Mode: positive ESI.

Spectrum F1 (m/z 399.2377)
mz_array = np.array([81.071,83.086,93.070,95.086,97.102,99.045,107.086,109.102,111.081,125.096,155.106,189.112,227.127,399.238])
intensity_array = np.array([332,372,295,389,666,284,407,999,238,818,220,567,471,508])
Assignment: Ion formula probably C21H35O7+. This scan alone may not settle the call. It comes off at 4.6 min.
Assigned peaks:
81.071 = C6H9+
83.086 = C6H11+
93.070 = C7H9+
95.086 = C7H11+
97.102 = C7H13+
99.045 = C5H7O2+
107.086 = C8H11+
109.102 = C8H13+
111.081 = C7H11O+
155.106 = C9H15O2+
189.112 = C9H17O4+
227.127 = C12H19O4+
399.238 = C21H35O7+ precursor

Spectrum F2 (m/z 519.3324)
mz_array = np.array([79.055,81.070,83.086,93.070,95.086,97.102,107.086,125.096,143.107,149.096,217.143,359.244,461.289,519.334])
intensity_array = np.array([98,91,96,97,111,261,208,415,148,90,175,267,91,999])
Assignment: Ion formula probably C30H47O7+. This scan alone may not settle the call. It comes off at 4.6 min.
Assigned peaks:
79.055 = C6H7+
81.070 = C6H9+
83.086 = C6H11+
93.070 = C7H9+
95.086 = C7H11+
97.102 = C7H13+
107.086 = C8H11+
143.107 = C8H15O2+
149.096 = C10H13O+
217.143 = C11H21O4+
359.244 = C19H35O6+
461.289 = C27H41O6+ (loss of C3H6O)
519.334 = C30H47O7+ precursor

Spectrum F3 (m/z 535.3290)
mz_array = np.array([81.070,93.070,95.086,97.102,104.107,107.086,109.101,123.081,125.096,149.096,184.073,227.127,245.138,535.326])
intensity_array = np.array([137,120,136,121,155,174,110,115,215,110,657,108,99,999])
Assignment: Formula candidates: C29H48N2O5P+ 0.12. Low-mass fragments fit 149.096 C10H13O+, 109.101 C8H13+, 107.086 C8H11+, 104.107 C5H14NO+, 97.102 C7H13+, 95.086 C7H11+, 93.070 C7H9+, 81.070 C6H9+. Commonly read as 104.107 (choline), though other structures fit. It comes off at 4.6 min.

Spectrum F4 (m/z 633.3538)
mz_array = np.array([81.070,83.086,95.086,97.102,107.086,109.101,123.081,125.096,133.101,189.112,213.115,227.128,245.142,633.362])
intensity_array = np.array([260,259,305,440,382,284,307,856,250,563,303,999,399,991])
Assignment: Formula candidates: C37H49N2O7+ 0.18. Low-mass fragments fit 133.101 C10H13+, 109.101 C8H13+, 107.086 C8H11+, 97.102 C7H13+, 95.086 C7H11+, 83.086 C6H11+, 81.070 C6H9+. It comes off at 4.6 min.

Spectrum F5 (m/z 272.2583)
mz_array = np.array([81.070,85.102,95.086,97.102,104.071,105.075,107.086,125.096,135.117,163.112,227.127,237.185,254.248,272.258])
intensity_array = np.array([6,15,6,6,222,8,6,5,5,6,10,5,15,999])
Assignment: Likely 2-(Dodecyldimethylammonio)acetate, CCCCCCCCCCCC[N+](C)(C)CC(=O)[O-] or a close isomer (C16H33NO2, [M+H]+). Class: Carboxylic acids and derivatives. It comes off at 4.6 min.
Assigned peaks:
85.102 = C6H13+
104.071 = C4H10NO2+
254.248 = C16H32NO+ (loss of H2O)
272.258 = C16H34NO2+ precursor
Chance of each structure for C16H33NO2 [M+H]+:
2-(Dodecyldimethylammonio)acetate, CCCCCCCCCCCC[N+](C)(C)CC(=O)[O-]: 0.77
something else: 0.23

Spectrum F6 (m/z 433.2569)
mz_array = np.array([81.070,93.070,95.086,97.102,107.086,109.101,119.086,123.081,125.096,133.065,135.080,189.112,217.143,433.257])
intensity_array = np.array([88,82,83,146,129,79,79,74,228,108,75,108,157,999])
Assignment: Likely formula C23H38O6 ([M+Na]+, ion C23H38NaO6+). This ion alone may not settle the call. It comes off at 4.7 min.
Assigned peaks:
81.070 = C6H9+
93.070 = C7H9+
95.086 = C7H11+
97.102 = C7H13+
107.086 = C8H11+
109.101 = C8H13+
119.086 = C9H11+
133.065 = C9H9O+
189.112 = C9H17O4+
217.143 = C11H21O4+
433.257 = C23H38NaO6+ precursor

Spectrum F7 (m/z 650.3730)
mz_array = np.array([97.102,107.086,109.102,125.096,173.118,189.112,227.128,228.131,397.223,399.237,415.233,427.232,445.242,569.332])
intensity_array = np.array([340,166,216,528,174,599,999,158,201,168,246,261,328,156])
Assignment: Ion formula probably C31H56NO13+. It comes off at 4.7 min.
Assigned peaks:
97.102 = C7H13+
107.086 = C8H11+
109.102 = C8H13+
173.118 = C9H17O3+
189.112 = C9H17O4+
227.128 = C12H19O4+
397.223 = C21H33O7+
399.237 = C21H35O7+
415.233 = C21H35O8+
427.232 = C22H35O8+
445.242 = C22H37O9+
569.332 = C30H49O10+ (loss of CH7NO3)

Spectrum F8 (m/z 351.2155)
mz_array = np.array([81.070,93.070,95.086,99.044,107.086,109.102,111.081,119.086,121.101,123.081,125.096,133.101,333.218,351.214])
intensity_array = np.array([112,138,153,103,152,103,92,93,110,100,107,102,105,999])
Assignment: Ion formula probably C18H32NaO5+. It comes off at 4.7 min.
Assigned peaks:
81.070 = C6H9+
93.070 = C7H9+
95.086 = C7H11+
99.044 = C5H7O2+
107.086 = C8H11+
109.102 = C8H13+
111.081 = C7H11O+
119.086 = C9H11+
121.101 = C9H13+
133.101 = C10H13+
351.214 = C18H32NaO5+ precursor

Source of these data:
Listed for the study as a whole: Homo sapiens, environmental samples
Mass spectrometer: Orbitrap (Q-Exactive)
Preparation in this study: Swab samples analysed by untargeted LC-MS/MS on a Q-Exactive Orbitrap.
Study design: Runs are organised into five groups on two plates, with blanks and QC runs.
Run details: material: swab
Accession: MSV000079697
